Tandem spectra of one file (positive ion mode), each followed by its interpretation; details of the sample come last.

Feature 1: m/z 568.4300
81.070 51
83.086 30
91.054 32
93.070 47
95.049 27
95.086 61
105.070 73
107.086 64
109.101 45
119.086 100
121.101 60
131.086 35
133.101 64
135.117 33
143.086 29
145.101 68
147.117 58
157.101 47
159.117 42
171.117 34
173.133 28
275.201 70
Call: Small ions: 173.133 C13H17+, 171.117 C13H15+, 159.117 C12H15+, 157.101 C12H13+, 147.117 C11H15+, 145.101 C11H13+, 143.086 C11H11+, 135.117 C10H15+, 133.101 C10H13+, 131.086 C10H11+, 121.101 C9H13+, 119.086 C9H11+, 109.101 C8H13+, 107.086 C8H11+, 105.070 C8H9+, 95.086 C7H11+, 93.070 C7H9+, 91.054 C7H7+, 83.086 C6H11+, 81.070 C6H9+. Commonly read as 91.054 (benzyl or tropylium), though other structures fit. Elutes at 342 s.

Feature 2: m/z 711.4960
79.054 22 C6H7+
81.070 80 C6H9+
93.070 31 C7H9+
95.086 78 C7H11+
107.086 24 C8H11+
109.101 41 C8H13+
119.086 19 C9H11+
121.101 27 C9H13+
123.117 19 C9H15+
133.101 19 C10H13+
135.117 18 C10H15+
147.117 15 C11H15+
169.026 19 C4H10O5P+
260.164 22
288.159 31
306.174 23
316.154 19
334.165 81
352.176 85
597.487 17
599.503 100 C39H67O4+
600.507 52
Call: Tentatively CCCCCC=CCC=CCCCCCCCC(=O)OCC(COP(=O)(O)OC)OC(=O)CCCCCCCC=CCC=CCCCCC or a related isomer (C40H71O8P, [M+H]+). This scan alone may not settle the call. Confidence 0.53. Elutes at 342 s.
Structure candidates for C40H71O8P [M+H]+, most likely first: CCCCCC=CCC=CCCCCCCCC(=O)OCC(COP(=O)(O)OC)OC(=O)CCCCCCCC=CCC=CCCCCC (0.53) | not listed (0.47)

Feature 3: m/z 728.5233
79.054 9 C6H7+
81.070 39 C6H9+
83.086 7 C6H11+
91.054 6 C7H7+
93.070 14 C7H9+
95.086 36 C7H11+
107.086 9 C8H11+
109.101 16 C8H13+
119.086 6 C9H11+
121.101 10 C9H13+
123.117 10 C9H15+
133.101 8 C10H13+
135.117 7 C10H15+
137.133 5 C10H17+
161.133 5 C12H17+
169.026 11 C4H10O5P+
263.237 8 C18H31O+
573.488 11 C37H65O4+
598.491 6
599.503 100 C39H67O4+
600.507 51
601.510 10
Call: [M+NH4]+ of C40H71O8P; probably CCCCCC=CCC=CCCCCCCCC(=O)OCC(COP(=O)(O)OC)OC(=O)CCCCCCCC=CCC=CCCCCC or a near isomer. Confidence 0.72. Elutes at 344 s.
Structure candidates for C40H71O8P [M+NH4]+, most likely first: CCCCCC=CCC=CCCCCCCCC(=O)OCC(COP(=O)(O)OC)OC(=O)CCCCCCCC=CCC=CCCCCC (0.72) | CCC=CCC=CCC=CCCCCCCCCCC(=O)OC(COC(=O)CCCCCCCC=CCCCCCC)COP(=O)(O)OC (0.03) | not listed (0.25)

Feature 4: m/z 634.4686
81.070 26 C6H9+
83.086 16 C6H11+
93.070 16 C7H9+
95.049 12 C6H7O+
95.086 19 C7H11+
105.070 15 C8H9+
107.086 18 C8H11+
119.086 19 C9H11+
121.101 17 C9H13+
131.086 13 C10H11+
133.101 20 C10H13+
145.101 17 C11H13+
147.117 16 C11H15+
149.096 18 C10H13O+
159.117 14 C12H15+
163.112 21 C11H15O+
223.133 12 C13H19O3+
257.190 17 C18H25O+
275.200 100 C18H27O2+
276.204 22
293.211 34 C18H29O3+
307.226 28 C19H31O3+
Call: Best ion formula, uncertain: C37H64NO7+. Confidence 0.60. Elutes at 345 s.

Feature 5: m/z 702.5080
79.054 11 C6H7+
81.070 21 C6H9+
83.086 10 C6H11+
85.101 10 C6H13+
91.054 6 C7H7+
93.070 18 C7H9+
95.086 28 C7H11+
97.101 6 C7H13+
105.070 5 C8H9+
107.086 10 C8H11+
109.101 14 C8H13+
119.086 5 C9H11+
121.101 13 C9H13+
123.117 5 C9H15+
133.101 5 C10H13+
135.117 8 C10H15+
169.026 12 C4H10O5P+
239.237 4 C16H31O+
261.221 5 C18H29O+
573.488 100 C37H65O4+
574.492 52
575.495 10
Call: Best ion formula, uncertain: C38H73NO8P+. Confidence 0.68. Elutes at 345 s.
Structure candidates for C38H69O8P [M+NH4]+, most likely first: CCC=CCC=CCC=CCCCCCCCC(=O)OC(COC(=O)CCCCCCCCCCCCCCC)COP(=O)(O)OC (0.13) | not listed (0.87)

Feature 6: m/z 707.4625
79.054 7 C6H7+
81.070 13 C6H9+
83.086 5 C6H11+
93.070 11 C7H9+
95.086 16 C7H11+
107.086 6 C8H11+
109.101 8 C8H13+
121.101 7 C9H13+
134.982 100 CH5NaO4P+
383.141 10
439.203 21
495.266 32
496.269 9
551.329 15
573.489 15
574.491 7
595.470 70
596.474 35
597.483 12 C37H66NaO4+
607.391 13
663.454 8
707.462 23 C38H69NaO8P+ precursor
Call: Best ion formula, uncertain: C38H69NaO8P+. This scan alone may not settle the call. Confidence 0.79. Elutes at 346 s.
Structure candidates for C38H69O8P [M+Na]+, most likely first: CCC=CCC=CCC=CCCCCCCCC(=O)OC(COC(=O)CCCCCCCCCCCCCCC)COP(=O)(O)OC (0.12) | CCCC=CCC=CCCCCCCCC(=O)OC(COC(=O)CCCCCCCC=CCCCCCCCC)COP(=O)(O)OC (0.04) | CCC=CCC=CCC=CCCCCCCCCCC(=O)OC(COC(=O)CCCCCCCCCCCCC)COP(=O)(O)OC (0.04) | not listed (0.80)

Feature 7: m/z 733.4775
79.055 5 C6H7+
81.070 22 C6H9+
93.070 8 C7H9+
95.086 17 C7H11+
107.086 5 C8H11+
109.101 8 C8H13+
121.101 5 C9H13+
123.117 5 C9H15+
134.982 100 CH5NaO4P+
453.237 5 C22H39NaO6P+
599.503 12
600.508 6
621.486 66
622.489 35
623.491 6
733.478 21 C40H71NaO8P+ precursor
Call: Tentatively CCCCCC=CCC=CCCCCCCCC(=O)OCC(COP(=O)(O)OC)OC(=O)CCCCCCCC=CCC=CCCCCC or a related isomer (C40H71O8P, [M+Na]+). Confidence 0.61. Elutes at 346 s.
Structure candidates for C40H71O8P [M+Na]+, most likely first: CCCCCC=CCC=CCCCCCCCC(=O)OCC(COP(=O)(O)OC)OC(=O)CCCCCCCC=CCC=CCCCCC (0.61) | CCC=CCC=CCC=CCCCCCCCCCC(=O)OC(COC(=O)CCCCCCCC=CCCCCCC)COP(=O)(O)OC (0.04) | not listed (0.35)

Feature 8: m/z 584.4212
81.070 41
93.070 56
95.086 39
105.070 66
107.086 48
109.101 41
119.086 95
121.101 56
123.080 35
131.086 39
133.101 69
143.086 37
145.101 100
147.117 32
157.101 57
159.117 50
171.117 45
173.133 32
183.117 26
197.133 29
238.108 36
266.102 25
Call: Small ions: 173.133 C13H17+, 171.117 C13H15+, 159.117 C12H15+, 157.101 C12H13+, 147.117 C11H15+, 145.101 C11H13+, 143.086 C11H11+, 133.101 C10H13+, 131.086 C10H11+, 121.101 C9H13+, 119.086 C9H11+, 109.101 C8H13+, 107.086 C8H11+, 105.070 C8H9+, 95.086 C7H11+, 93.070 C7H9+, 81.070 C6H9+. Elutes at 347 s.

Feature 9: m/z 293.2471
79.054 8 C6H7+
81.070 100 C6H9+
82.074 8
83.086 8 C6H11+
93.070 12 C7H9+
95.086 100 C7H11+
105.071 7
107.086 16 C8H11+
109.101 64 C8H13+
119.086 9 C9H11+
121.101 14 C9H13+
123.117 40 C9H15+
131.087 8
133.101 9 C10H13+
135.117 10 C10H15+
137.132 18 C10H17+
149.133 9 C11H17+
161.135 7
173.133 8
243.214 13
261.221 14 C18H29O+ loss of CH4O
293.248 37 C19H33O2+ precursor
Call: Tentatively the lipid FA 18:3 methyl ester (C19H32O2, [M+H]+). Confidence 0.54. Elutes at 349 s.

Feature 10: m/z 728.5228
79.054 11 C6H7+
81.070 52 C6H9+
83.086 11 C6H11+
91.054 7 C7H7+
93.070 18 C7H9+
95.086 45 C7H11+
97.101 7 C7H13+
105.070 6 C8H9+
107.086 12 C8H11+
109.101 23 C8H13+
119.086 7 C9H11+
121.101 12 C9H13+
123.117 13 C9H15+
133.101 10 C10H13+
135.117 9 C10H15+
147.117 6 C11H15+
169.026 15 C4H10O5P+
263.237 10 C18H31O+
573.488 10 C37H65O4+
599.504 100 C39H67O4+
600.507 51
601.510 9
Call: [M+NH4]+ of C40H71O8P; probably CCCCCC=CCC=CCCCCCCCC(=O)OCC(COP(=O)(O)OC)OC(=O)CCCCCCCC=CCC=CCCCCC or a near isomer. Confidence 0.72. Elutes at 350 s.
Structure candidates for C40H71O8P [M+NH4]+, most likely first: CCCCCC=CCC=CCCCCCCCC(=O)OCC(COP(=O)(O)OC)OC(=O)CCCCCCCC=CCC=CCCCCC (0.72) | CCC=CCC=CCC=CCCCCCCCCCC(=O)OC(COC(=O)CCCCCCCC=CCCCCCC)COP(=O)(O)OC (0.03) | not listed (0.25)

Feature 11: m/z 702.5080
79.054 10 C6H7+
81.070 24 C6H9+
83.086 10 C6H11+
85.101 10 C6H13+
91.054 5 C7H7+
93.070 16 C7H9+
95.086 26 C7H11+
97.101 6 C7H13+
105.070 5 C8H9+
107.086 10 C8H11+
109.101 16 C8H13+
119.086 5 C9H11+
121.101 13 C9H13+
123.117 6 C9H15+
133.101 5 C10H13+
135.117 7 C10H15+
169.026 12 C4H10O5P+
261.221 5 C18H29O+
495.266 6
573.488 100 C37H65O4+
574.491 52
575.496 10
Call: Best ion formula, uncertain: C38H73NO8P+. Confidence 0.68. Elutes at 351 s.
Structure candidates for C38H69O8P [M+NH4]+, most likely first: CCC=CCC=CCC=CCCCCCCCC(=O)OC(COC(=O)CCCCCCCCCCCCCCC)COP(=O)(O)OC (0.13) | not listed (0.87)

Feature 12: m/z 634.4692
81.070 54 C6H9+
83.086 40 C6H11+
93.070 37 C7H9+
95.049 31 C6H7O+
95.086 43 C7H11+
105.070 32 C8H9+
107.086 36 C8H11+
113.096 40 C7H13O+
119.086 32 C9H11+
121.101 35 C9H13+
133.101 49 C10H13+
135.117 33 C10H15+
145.101 31 C11H13+
147.117 34 C11H15+
163.112 44 C11H15O+
165.128 56 C11H17O+
275.200 100 C18H27O2+
277.216 84 C18H29O2+
293.211 47 C18H29O3+
307.227 39 C19H31O3+
309.243 48 C19H33O3+
335.197 32
Call: Best ion formula, uncertain: C37H64NO7+. Confidence 0.60. Elutes at 352 s.

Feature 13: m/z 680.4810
327.078 13 C18H16O4P+
383.141 34 C22H24O4P+
384.144 9
439.203 58 C26H32O4P+
440.207 18
495.266 100 C30H40O4P+
496.269 39
497.273 4
551.329 49 C34H48O4P+
552.332 21
607.391 49 C38H56O4P+ loss of C4H11N
608.395 25
609.398 5
663.454 29 C42H64O4P+ loss of NH3
664.458 16 C42H65O4P+•
Call: [M+NH4]+ of C42H63O4P, probably Tris(2,4-di-tert-butylphenyl)phosphate, CC(C)(C)c1ccc(OP(=O)(Oc2ccc(C(C)(C)C)cc2C(C)(C)C)Oc2ccc(C(C)(C)C)cc2C(C)(C)C)c(C(C)(C)C)c1. Class: Organic phosphoric acids and derivatives. Confidence 0.86. Elutes at 353 s.
Structure candidates for C42H63O4P [M+NH4]+, most likely first: Tris(2,4-di-tert-butylphenyl)phosphate, CC(C)(C)c1ccc(OP(=O)(Oc2ccc(C(C)(C)C)cc2C(C)(C)C)Oc2ccc(C(C)(C)C)cc2C(C)(C)C)c(C(C)(C)C)c1 (0.86) | not listed (0.14)

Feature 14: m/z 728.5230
79.054 10 C6H7+
81.070 43 C6H9+
83.086 9 C6H11+
91.054 6 C7H7+
93.070 14 C7H9+
95.086 37 C7H11+
97.101 6 C7H13+
107.086 10 C8H11+
109.101 18 C8H13+
119.086 6 C9H11+
121.101 9 C9H13+
123.117 10 C9H15+
133.101 7 C10H13+
135.117 6 C10H15+
169.026 13 C4H10O5P+
263.237 7 C18H31O+
573.488 8 C37H65O4+
599.504 100 C39H67O4+
600.507 54
601.510 9
686.439 23
687.443 16
Call: [M+NH4]+ of C40H71O8P; probably CCCCCC=CCC=CCCCCCCCC(=O)OCC(COP(=O)(O)OC)OC(=O)CCCCCCCC=CCC=CCCCCC or a near isomer. Confidence 0.71. Elutes at 356 s.
Structure candidates for C40H71O8P [M+NH4]+, most likely first: CCCCCC=CCC=CCCCCCCCC(=O)OCC(COP(=O)(O)OC)OC(=O)CCCCCCCC=CCC=CCCCCC (0.71) | CCC=CCC=CCC=CCCCCCCCCCC(=O)OC(COC(=O)CCCCCCCC=CCCCCCC)COP(=O)(O)OC (0.03) | not listed (0.26)

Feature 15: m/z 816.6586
81.070 16 C6H9+
83.086 8 C6H11+
93.070 9 C7H9+
95.086 19 C7H11+
97.101 8 C7H13+
109.101 9 C8H13+
119.086 9 C9H11+
133.101 10 C10H13+
245.227 9 C18H29+
262.253 70 C18H32N+
263.261 11
280.263 57 C18H34NO+
281.267 11
298.274 24 C18H36NO2+
539.264 10
618.582 20 C40H76NO3+
619.587 12
636.593 100 C40H78NO4+
637.596 58
638.599 11
654.604 25 C40H80NO5+
655.608 12
Call: Likely formula C46H89NO10 ([M+H]+, ion C46H90NO10+). Confidence 0.85. Elutes at 357 s.

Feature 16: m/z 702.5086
79.054 14 C6H7+
81.070 26 C6H9+
83.086 12 C6H11+
85.101 11 C6H13+
93.070 18 C7H9+
95.086 31 C7H11+
97.101 9 C7H13+
105.070 6 C8H9+
107.086 11 C8H11+
109.101 15 C8H13+
113.000 6 CH6O4P+
119.086 5 C9H11+
121.101 14 C9H13+
133.101 5 C10H13+
135.117 9 C10H15+
169.026 13 C4H10O5P+
391.113 7
439.203 7
495.266 10
573.488 100 C37H65O4+
574.492 52
575.496 8
Call: Best ion formula, uncertain: C38H73NO8P+. Confidence 0.68. Elutes at 357 s.
Structure candidates for C38H69O8P [M+NH4]+, most likely first: CCC=CCC=CCC=CCCCCCCCC(=O)OC(COC(=O)CCCCCCCCCCCCCCC)COP(=O)(O)OC (0.13) | not listed (0.87)

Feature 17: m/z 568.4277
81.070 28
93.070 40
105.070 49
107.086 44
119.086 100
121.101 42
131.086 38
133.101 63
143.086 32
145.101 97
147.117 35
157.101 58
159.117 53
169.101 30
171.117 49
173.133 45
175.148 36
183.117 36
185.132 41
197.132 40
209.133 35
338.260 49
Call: Small ions: 173.133 C13H17+, 171.117 C13H15+, 169.101 C13H13+, 159.117 C12H15+, 157.101 C12H13+, 147.117 C11H15+, 145.101 C11H13+, 143.086 C11H11+, 133.101 C10H13+, 131.086 C10H11+, 121.101 C9H13+, 119.086 C9H11+, 107.086 C8H11+, 105.070 C8H9+, 93.070 C7H9+, 81.070 C6H9+. Elutes at 358 s.

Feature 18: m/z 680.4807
327.078 14 C18H16O4P+
383.141 34 C22H24O4P+
384.145 9
439.203 58 C26H32O4P+
440.207 18
495.266 100 C30H40O4P+
496.269 37
497.273 4
551.329 54 C34H48O4P+
552.332 24
607.391 57 C38H56O4P+ loss of C4H11N
608.395 27
609.399 4
663.454 33 C42H64O4P+ loss of NH3
664.458 19
Call: [M+NH4]+ of C42H63O4P, probably Tris(2,4-di-tert-butylphenyl)phosphate, CC(C)(C)c1ccc(OP(=O)(Oc2ccc(C(C)(C)C)cc2C(C)(C)C)Oc2ccc(C(C)(C)C)cc2C(C)(C)C)c(C(C)(C)C)c1. Class: Organic phosphoric acids and derivatives. Confidence 0.86. Elutes at 358 s.
Structure candidates for C42H63O4P [M+NH4]+, most likely first: Tris(2,4-di-tert-butylphenyl)phosphate, CC(C)(C)c1ccc(OP(=O)(Oc2ccc(C(C)(C)C)cc2C(C)(C)C)Oc2ccc(C(C)(C)C)cc2C(C)(C)C)c(C(C)(C)C)c1 (0.86) | not listed (0.14)

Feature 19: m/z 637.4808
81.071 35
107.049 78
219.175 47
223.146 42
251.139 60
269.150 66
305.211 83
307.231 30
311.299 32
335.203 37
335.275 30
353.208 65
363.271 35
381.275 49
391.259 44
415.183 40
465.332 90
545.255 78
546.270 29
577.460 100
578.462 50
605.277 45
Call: Losses from the precursor: C2H4O2 to 577.460. Small ions: 81.071 C6H9+. Elutes at 359 s.

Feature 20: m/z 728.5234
79.054 11 C6H7+
81.070 54 C6H9+
83.086 10 C6H11+
91.054 8 C7H7+
93.070 17 C7H9+
95.086 44 C7H11+
97.101 7 C7H13+
105.070 7 C8H9+
107.086 11 C8H11+
109.101 22 C8H13+
119.086 7 C9H11+
121.101 13 C9H13+
123.117 13 C9H15+
133.101 9 C10H13+
135.117 8 C10H15+
169.026 14 C4H10O5P+
175.151 6
263.237 8 C18H31O+
573.488 15 C37H65O4+
599.504 100 C39H67O4+
600.507 48
601.511 7
Call: [M+NH4]+ of C40H71O8P; probably CCCCCC=CCC=CCCCCCCCC(=O)OCC(COP(=O)(O)OC)OC(=O)CCCCCCCC=CCC=CCCCCC or a near isomer. Confidence 0.72. Elutes at 361 s.
Structure candidates for C40H71O8P [M+NH4]+, most likely first: CCCCCC=CCC=CCCCCCCCC(=O)OCC(COP(=O)(O)OC)OC(=O)CCCCCCCC=CCC=CCCCCC (0.72) | CCC=CCC=CCC=CCCCCCCCCCC(=O)OC(COC(=O)CCCCCCCC=CCCCCCC)COP(=O)(O)OC (0.03) | not listed (0.25)

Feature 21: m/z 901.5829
81.070 6 C6H9+
95.086 7 C7H11+
459.228 6 C28H31N2O4+
485.234 13
503.246 16 C32H31N4O2+
515.244 21
516.250 9
531.240 55 C33H31N4O3+
532.242 24
549.255 6
559.235 26 C34H31N4O4+
560.239 9
563.267 50 C34H35N4O4+
564.270 23
591.261 100 C35H35N4O5+
592.265 41
593.271 6
622.283 7
623.286 31 C36H39N4O6+
624.287 15
625.268 6
901.582 11 C56H77N4O6+ precursor
Call: Likely formula C56H76N4O6 ([M+H]+, ion C56H77N4O6+). Confidence 0.74. Elutes at 362 s.
Structure candidates for C56H76N4O6 [M+H]+, most likely first: C=CC1=C(C)C2=NC1=CC1=NC(=CC3=C(C)C4=C(O)C(OC)(C(=O)OC)C(=C5NC(=C2)C(C)C5CCC(=O)OCC=C(C)CCCC(C)CCCC(C)CCCC(C)C)C4=N3)C(CC)=C1C (0.19) | not listed (0.81)

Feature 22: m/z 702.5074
79.054 9 C6H7+
81.070 19 C6H9+
83.086 10 C6H11+
85.101 8 C6H13+
91.058 23
93.070 15 C7H9+
95.086 23 C7H11+
107.086 9 C8H11+
109.101 12 C8H13+
121.101 10 C9H13+
167.055 8
169.026 10 C4H10O5P+
223.064 10
225.043 9
285.009 16
299.061 18
355.070 20
356.071 8
359.029 15
573.488 100 C37H65O4+
574.492 49
575.496 9
Call: Likely formula C38H69O8P ([M+NH4]+, ion C38H73NO8P+). Class: Glycerophospholipids. Confidence 0.93. Elutes at 363 s.
Structure candidates for C38H69O8P [M+NH4]+, most likely first: CCC=CCC=CCC=CCCCCCCCC(=O)OC(COC(=O)CCCCCCCCCCCCCCC)COP(=O)(O)OC (0.23) | CCCC=CCCCCCCCC(=O)OCC(COP(=O)(O)OC)OC(=O)CCCCCCCCCC=CCC=CCCCCCC (0.04) | CCCCC=CCCCCCCCC(=O)OCC(COP(=O)(O)OC)OC(=O)CCCCCCCCCC=CCC=CCCCCC (0.04) | not listed (0.69)

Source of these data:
Sample origin: Zea mays with Bacillus subtilis
MS platform: Q-Exactive
Preparation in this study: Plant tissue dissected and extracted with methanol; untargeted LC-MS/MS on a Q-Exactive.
Extract: methanol
Material: corn plant tissue
Treatment: Bacillus subtilis inoculation
Study: Corn-Bacillus Interaction V
Keywords: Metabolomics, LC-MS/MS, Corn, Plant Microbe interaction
